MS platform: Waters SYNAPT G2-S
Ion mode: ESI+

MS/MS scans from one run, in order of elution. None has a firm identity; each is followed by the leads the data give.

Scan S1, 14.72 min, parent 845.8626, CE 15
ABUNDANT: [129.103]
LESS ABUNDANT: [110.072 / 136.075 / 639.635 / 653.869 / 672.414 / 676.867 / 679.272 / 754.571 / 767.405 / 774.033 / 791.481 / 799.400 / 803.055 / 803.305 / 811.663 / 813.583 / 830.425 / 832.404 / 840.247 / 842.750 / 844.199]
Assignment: By mass alone: 129.103 C6H13N2O+. The spectrum may be mixed.

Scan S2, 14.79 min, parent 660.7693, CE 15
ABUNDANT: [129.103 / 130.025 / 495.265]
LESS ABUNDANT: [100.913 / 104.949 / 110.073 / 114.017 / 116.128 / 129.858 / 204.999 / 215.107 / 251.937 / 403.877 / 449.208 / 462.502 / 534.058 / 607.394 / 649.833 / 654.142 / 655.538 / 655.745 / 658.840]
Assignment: By mass alone: 129.103 C6H13N2O+. The spectrum may be mixed.

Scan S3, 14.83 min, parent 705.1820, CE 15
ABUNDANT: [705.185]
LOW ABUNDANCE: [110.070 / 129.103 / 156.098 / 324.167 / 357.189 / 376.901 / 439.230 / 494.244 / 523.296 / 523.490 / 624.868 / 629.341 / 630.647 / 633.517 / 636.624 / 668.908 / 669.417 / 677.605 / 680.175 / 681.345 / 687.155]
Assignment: By mass alone: 129.103 C6H13N2O+. The spectrum may be mixed.

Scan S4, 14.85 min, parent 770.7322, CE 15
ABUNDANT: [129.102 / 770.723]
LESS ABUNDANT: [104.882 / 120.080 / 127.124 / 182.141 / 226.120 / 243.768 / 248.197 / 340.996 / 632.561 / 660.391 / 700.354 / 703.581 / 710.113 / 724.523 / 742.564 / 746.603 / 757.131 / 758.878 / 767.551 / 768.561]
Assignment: Reads as multiply charged ion. Another ion of the same compound would help confirm this. Confidence 0.90. The spectrum may be mixed.

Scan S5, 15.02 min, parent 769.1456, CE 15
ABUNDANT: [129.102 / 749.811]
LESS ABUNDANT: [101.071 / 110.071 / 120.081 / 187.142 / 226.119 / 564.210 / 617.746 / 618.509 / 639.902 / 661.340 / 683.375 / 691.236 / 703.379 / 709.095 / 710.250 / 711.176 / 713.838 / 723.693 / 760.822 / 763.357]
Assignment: By mass alone: 120.081 C8H10N+, 110.071 C5H8N3+, 101.071 C4H9N2O+. Possible markers: 120.081 (phenylalanine immonium), 110.071 (histidine immonium). The spectrum may be mixed.

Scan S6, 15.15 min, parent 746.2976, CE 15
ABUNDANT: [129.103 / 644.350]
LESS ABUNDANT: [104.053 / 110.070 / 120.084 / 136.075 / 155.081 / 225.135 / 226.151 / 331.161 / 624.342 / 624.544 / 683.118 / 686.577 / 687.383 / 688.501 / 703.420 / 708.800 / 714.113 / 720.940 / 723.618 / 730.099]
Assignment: Reads as multiply charged ion. Another ion of the same compound would help confirm this. Confidence 0.90. The spectrum may be mixed.

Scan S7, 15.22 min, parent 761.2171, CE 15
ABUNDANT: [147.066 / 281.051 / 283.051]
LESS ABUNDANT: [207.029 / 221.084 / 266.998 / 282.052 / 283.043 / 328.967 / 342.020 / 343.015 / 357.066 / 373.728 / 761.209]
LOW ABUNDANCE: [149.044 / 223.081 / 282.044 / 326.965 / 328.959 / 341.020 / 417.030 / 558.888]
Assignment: Reads as siloxane background ion. Confidence 0.95. The spectrum may be mixed.

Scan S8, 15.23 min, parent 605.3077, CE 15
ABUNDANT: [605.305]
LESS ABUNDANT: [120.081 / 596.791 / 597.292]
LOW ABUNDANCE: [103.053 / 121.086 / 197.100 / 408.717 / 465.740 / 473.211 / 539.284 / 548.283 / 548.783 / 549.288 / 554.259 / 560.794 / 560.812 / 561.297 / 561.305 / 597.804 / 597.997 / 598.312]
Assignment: Reads as multiply charged ion. Another ion of the same compound would help confirm this. Confidence 0.90. The spectrum may be mixed.
